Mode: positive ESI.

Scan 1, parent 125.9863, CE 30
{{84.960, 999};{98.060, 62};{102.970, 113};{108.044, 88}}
Probably not a sample metabolite as such: calcium adduct ion, CaC3H4NO2+. Confidence 0.65. RT = 741 s

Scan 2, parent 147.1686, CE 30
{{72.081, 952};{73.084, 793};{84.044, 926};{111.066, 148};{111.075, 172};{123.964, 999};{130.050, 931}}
Composition C7H20N3+; not identified further. What was isolated is the M+1 isotope of that ion. The spectrum may be mixed. RT = 736 s

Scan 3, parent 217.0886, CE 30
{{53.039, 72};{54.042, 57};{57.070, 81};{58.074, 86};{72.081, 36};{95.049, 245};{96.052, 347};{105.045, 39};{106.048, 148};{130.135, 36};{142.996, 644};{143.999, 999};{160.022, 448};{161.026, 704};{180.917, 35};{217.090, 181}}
Probably not a sample metabolite as such: magnesium adduct ion, MgC4H16N3O4Na+. Confidence 0.55. RT = 739 s

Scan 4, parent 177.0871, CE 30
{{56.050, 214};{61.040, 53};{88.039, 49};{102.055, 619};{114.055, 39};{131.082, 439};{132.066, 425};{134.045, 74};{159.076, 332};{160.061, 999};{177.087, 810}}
[M+H]+ of C6H12N2O4, probably 2-[2-aminoethyl(carboxymethyl)amino]acetic acid, NCCN(CC(=O)O)CC(=O)O. Class: Carboxylic acids and derivatives. Confidence 0.71. RT = 737 s.
Peak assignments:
56.050 C3H6N+ (C3H7NO4 lost)
88.039 C3H6NO2+ (C3H7NO2 lost)
102.055 C4H8NO2+ (C2H5NO2 lost)
131.082 C5H11N2O2+ (CH2O2 lost)
132.066 C5H10NO3+ (CH3NO lost)
134.045 C4H8NO4+ (C2H5N lost)
159.076 C6H11N2O3+ (H2O lost)
160.061 C6H10NO4+ (NH3 lost)
177.087 precursor
Ranked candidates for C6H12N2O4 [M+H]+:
2-[2-aminoethyl(carboxymethyl)amino]acetic acid, NCCN(CC(=O)O)CC(=O)O: 71%
Ethylenediaminediacetic acid, O=C(O)CNCCNCC(=O)O: 4%
not listed: 25%

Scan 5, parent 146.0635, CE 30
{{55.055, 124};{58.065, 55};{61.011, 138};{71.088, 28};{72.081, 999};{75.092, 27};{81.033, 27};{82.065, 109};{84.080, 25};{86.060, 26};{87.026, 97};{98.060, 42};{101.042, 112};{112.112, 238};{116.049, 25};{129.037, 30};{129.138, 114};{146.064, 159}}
Likely formula C6H11NOS ([M+H]+, ion C6H12NOS+). Class: Sulfoxides. Confidence 0.80. The spectrum may be mixed. RT = 742 s.
Peak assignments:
55.055 C4H7+ (C2H5NOS lost)
58.065 C3H8N+ (C3H4OS lost)
61.011 C2H5S+ (C4H7NO lost)
72.081 C4H10N+ (C2H2OS lost)
82.065 C5H8N+ (CH4OS lost)
87.026 C4H7S+ (C2H5NO lost)
98.060 C5H8NO+ (CH4S lost)
101.042 C5H9S+ (CH3NO lost)
146.064 precursor
Ranked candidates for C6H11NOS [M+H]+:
5-methylsulfinylpentyl nitrile, C[S+]([O-])CCCCC#N: 53%
not listed: 47%

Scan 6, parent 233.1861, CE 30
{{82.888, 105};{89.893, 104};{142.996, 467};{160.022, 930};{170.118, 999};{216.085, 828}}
Ion formula probably C11H25N2O3+. Some main peaks are unassigned, so the spectrum may be mixed. RT = 738 s

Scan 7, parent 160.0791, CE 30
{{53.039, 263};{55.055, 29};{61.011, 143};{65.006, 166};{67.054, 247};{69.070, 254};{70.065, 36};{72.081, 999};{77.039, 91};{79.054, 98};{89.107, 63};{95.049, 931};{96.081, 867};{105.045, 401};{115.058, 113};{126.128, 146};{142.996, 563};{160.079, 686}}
[M+H]+ of C7H13NOS, probably 6-methylsulfinylhexanenitrile, C[S+]([O-])CCCCCC#N. Confidence 0.72. The spectrum may be mixed. RT = 735 s.
Peak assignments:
53.039 C4H5+ (C3H9NOS lost)
61.011 C2H5S+ (C5H9NO lost)
65.006 CH5OS+ (C6H9N lost)
67.054 C5H7+ (C2H7NOS lost)
69.070 C5H9+ (C2H5NOS lost)
72.081 C4H10N+ (C3H4OS lost)
77.039 C6H5+ (CH9NOS lost)
79.054 C6H7+ (CH7NOS lost)
95.049 C6H7O+ (CH7NS lost)
96.081 C6H10N+ (piece *CCCCCC#N)
115.058 C6H11S+ (CH3NO lost)
160.079 precursor
Ranked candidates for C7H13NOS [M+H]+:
6-methylsulfinylhexanenitrile, C[S+]([O-])CCCCCC#N: 72%
not listed: 28%

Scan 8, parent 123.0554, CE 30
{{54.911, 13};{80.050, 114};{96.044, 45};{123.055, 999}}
Tentatively Nicotinamide, NC(=O)c1cccnc1 or a related isomer (C6H6N2O, [M+H]+). Confidence 0.52. RT = 742 s.
Peak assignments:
80.050 C5H6N+ (HNCO lost)
96.044 C5H6NO+ (HCN lost)
123.055 precursor
Ranked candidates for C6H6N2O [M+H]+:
Nicotinamide, NC(=O)c1cccnc1: 48%
Isonicotinamide, NC(=O)c1ccncc1: 19%
not listed: 33%

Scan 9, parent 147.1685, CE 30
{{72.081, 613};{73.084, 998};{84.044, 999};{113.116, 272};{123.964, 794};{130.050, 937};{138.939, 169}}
Composition C7H20N3+; not identified further. What was isolated is the M+1 isotope of that ion. The spectrum may be mixed. RT = 739 s

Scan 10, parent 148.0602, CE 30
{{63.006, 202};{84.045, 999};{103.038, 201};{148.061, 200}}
[M+H]+ of C5H9NO4, probably glutamic acid, NC(CCC(=O)O)C(=O)O. Class: Carboxylic acids and derivatives. A better scan would help confirm this. Confidence 0.88. RT = 735 s.
Peak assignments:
84.045 C4H6NO+ (CH2O2 + H2O lost)
148.061 precursor
Ranked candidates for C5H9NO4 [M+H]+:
glutamic acid, NC(CCC(=O)O)C(=O)O: 88%
not listed: 12%

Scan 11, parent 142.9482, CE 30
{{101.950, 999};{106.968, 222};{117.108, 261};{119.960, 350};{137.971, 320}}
Reads as inorganic or metal-containing ion. Confidence 0.65. The spectrum may be mixed. RT = 741 s

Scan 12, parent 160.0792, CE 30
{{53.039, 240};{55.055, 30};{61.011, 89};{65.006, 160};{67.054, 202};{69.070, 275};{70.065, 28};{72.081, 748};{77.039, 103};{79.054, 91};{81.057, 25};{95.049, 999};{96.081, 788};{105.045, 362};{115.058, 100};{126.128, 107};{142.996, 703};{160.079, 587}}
[M+H]+ of C7H13NOS, probably 6-methylsulfinylhexanenitrile, C[S+]([O-])CCCCCC#N. Confidence 0.71. The spectrum may be mixed. RT = 739 s.
Peak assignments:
53.039 C4H5+ (C3H9NOS lost)
61.011 C2H5S+ (C5H9NO lost)
65.006 CH5OS+ (C6H9N lost)
67.054 C5H7+ (C2H7NOS lost)
69.070 C5H9+ (C2H5NOS lost)
72.081 C4H10N+ (C3H4OS lost)
77.039 C6H5+ (CH9NOS lost)
79.054 C6H7+ (CH7NOS lost)
95.049 C6H7O+ (CH7NS lost)
96.081 C6H10N+ (piece *CCCCCC#N)
115.058 C6H11S+ (CH3NO lost)
160.079 precursor
Ranked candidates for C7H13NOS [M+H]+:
6-methylsulfinylhexanenitrile, C[S+]([O-])CCCCCC#N: 71%
not listed: 29%

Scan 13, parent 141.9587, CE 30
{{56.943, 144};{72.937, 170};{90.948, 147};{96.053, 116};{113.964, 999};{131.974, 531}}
Reads as inorganic or metal-containing ion. Confidence 0.80. RT = 737 s

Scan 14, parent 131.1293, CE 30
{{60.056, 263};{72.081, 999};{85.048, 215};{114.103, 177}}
Likely Agmatine, N=C(N)NCCCCN or a close isomer (C5H14N4, [M+H]+). Confidence 0.86. RT = 737 s.
Peak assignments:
72.081 C4H10N+ (CH5N3 lost)
114.103 C5H12N3+ (NH3 lost)
Ranked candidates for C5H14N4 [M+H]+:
Agmatine, N=C(N)NCCCCN: 47%
not listed: 53%

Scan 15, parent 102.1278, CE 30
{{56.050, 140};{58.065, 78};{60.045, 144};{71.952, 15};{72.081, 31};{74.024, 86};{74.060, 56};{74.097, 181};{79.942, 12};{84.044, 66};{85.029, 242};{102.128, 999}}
Composition C6H16N+; not identified further. The spectrum may be mixed. RT = 738 s

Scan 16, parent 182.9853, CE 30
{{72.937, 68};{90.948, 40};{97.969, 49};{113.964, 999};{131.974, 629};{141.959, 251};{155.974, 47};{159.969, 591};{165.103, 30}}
Reads as inorganic or metal-containing ion. Confidence 0.80. RT = 738 s

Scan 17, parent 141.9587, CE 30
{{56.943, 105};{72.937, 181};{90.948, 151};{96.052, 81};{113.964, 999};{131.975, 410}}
Reads as inorganic or metal-containing ion. Confidence 0.80. RT = 740 s

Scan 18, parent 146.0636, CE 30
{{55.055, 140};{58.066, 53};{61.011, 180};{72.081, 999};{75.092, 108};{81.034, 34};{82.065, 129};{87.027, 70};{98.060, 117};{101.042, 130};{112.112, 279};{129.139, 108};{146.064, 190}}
Likely formula C6H11NOS ([M+H]+, ion C6H12NOS+). Confidence 0.87. The spectrum may be mixed. RT = 738 s.
Peak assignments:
55.055 C4H7+ (C2H5NOS lost)
58.066 C3H8N+ (C3H4OS lost)
61.011 C2H5S+ (C4H7NO lost)
72.081 C4H10N+ (C2H2OS lost)
82.065 C5H8N+ (CH4OS lost)
87.027 C4H7S+ (C2H5NO lost)
98.060 C5H8NO+ (CH4S lost)
101.042 C5H9S+ (CH3NO lost)
146.064 precursor
Ranked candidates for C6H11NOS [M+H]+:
2-propan-2-yl-1,3-thiazolidin-4-one, CC(C)C1NC(=O)CS1: 12%
6,6-dimethylthiomorpholin-3-one, CC1(C)CNC(=O)CS1: 5%
2-propyl-1,3-thiazolidin-4-one, CCCC1NC(=O)CS1: 4%
not listed: 79%

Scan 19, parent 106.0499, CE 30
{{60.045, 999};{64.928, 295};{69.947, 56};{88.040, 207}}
[M+H]+ of C3H7NO3; best candidate, uncertain: SERINE, NC(CO)C(=O)O. Class: Carboxylic acids and derivatives. Confidence 0.62. RT = 740 s.
Peak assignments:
60.045 C2H6NO+ (CH2O2 lost)
88.040 C3H6NO2+ (H2O lost)
Ranked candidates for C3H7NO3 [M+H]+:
SERINE, NC(CO)C(=O)O: 62%
not listed: 38%

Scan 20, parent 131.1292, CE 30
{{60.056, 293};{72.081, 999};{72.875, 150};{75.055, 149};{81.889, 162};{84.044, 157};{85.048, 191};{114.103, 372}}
[M+H]+ of C5H14N4; best candidate, uncertain: Agmatine, N=C(N)NCCCCN. Class: Organonitrogen compounds. Confidence 0.68. RT = 741 s.
Peak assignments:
72.081 C4H10N+ (CH5N3 lost)
114.103 C5H12N3+ (NH3 lost)
Ranked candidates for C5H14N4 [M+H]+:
Agmatine, N=C(N)NCCCCN: 68%
not listed: 32%

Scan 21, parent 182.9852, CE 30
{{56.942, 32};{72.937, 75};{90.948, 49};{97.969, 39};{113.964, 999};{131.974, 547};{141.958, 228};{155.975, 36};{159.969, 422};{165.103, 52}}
Reads as inorganic or metal-containing ion. Confidence 0.80. RT = 742 s

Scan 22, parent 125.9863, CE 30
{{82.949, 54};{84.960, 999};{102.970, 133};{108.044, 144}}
Probably not a sample metabolite as such: calcium adduct ion, CaC3H4NO2+. Confidence 0.65. RT = 738 s

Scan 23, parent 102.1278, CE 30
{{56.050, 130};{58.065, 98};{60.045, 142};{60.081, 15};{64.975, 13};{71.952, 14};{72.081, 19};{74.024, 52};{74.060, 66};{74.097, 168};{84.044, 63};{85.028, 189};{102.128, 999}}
Composition C6H16N+; not identified further. The spectrum may be mixed. RT = 742 s

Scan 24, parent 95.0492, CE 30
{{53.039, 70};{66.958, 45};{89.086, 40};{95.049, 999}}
Ion formula probably C6H7O+. Possibly formed in the source. RT = 741 s

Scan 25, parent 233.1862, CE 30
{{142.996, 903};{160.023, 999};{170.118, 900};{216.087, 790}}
Ion formula probably C11H25N2O3+. Some main peaks are unassigned, so the spectrum may be mixed. RT = 742 s

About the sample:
Sample origin: Arabidopsis thaliana
Instrument: Thermo Q Exactive HF hybrid Orbitrap
Material: plant tissue
Method: HILIC amide, positive mode
Data set: Arabidopsis Nit1 knockout metabolomics
